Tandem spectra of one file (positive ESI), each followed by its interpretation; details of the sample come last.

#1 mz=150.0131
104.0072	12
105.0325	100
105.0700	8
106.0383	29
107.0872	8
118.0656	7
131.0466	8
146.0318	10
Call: Precursor loses CH2O2 to 104.0072. It comes off at 12.8 min.

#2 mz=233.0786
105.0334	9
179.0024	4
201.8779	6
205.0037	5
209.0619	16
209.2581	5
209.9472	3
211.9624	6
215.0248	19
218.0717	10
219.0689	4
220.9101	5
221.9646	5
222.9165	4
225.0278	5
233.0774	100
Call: Ion formula probably C11H14NaO4+. This scan alone may not settle the call. It comes off at 12.9 min.

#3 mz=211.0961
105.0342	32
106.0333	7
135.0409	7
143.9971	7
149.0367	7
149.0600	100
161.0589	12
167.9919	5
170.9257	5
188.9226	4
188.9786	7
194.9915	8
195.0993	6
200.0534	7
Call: C11H15O4+; most likely C11H14O4 as [M+H]+. No structure assigned. Confidence 0.90. It comes off at 13.0 min.
Peak formulas, by exact mass: 105.0342 C7H5O+ (C4H10O3 lost); 149.0600 C9H9O2+ (C2H6O2 lost); 161.0589 C10H9O2+ (CH6O2 lost)
Possible structures for C11H14O4 [M+H]+ (probability): 44% 2-(2-Hydroxyethoxy)ethyl benzoate, O=C(OCCOCCO)c1ccccc1; 56% not listed

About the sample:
Species: Homo sapiens
MS platform: maXis
Preparation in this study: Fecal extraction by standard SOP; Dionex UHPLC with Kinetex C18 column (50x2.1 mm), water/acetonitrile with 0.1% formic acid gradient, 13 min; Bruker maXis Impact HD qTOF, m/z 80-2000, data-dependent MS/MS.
Material: feces
Title: Danone fermentation study
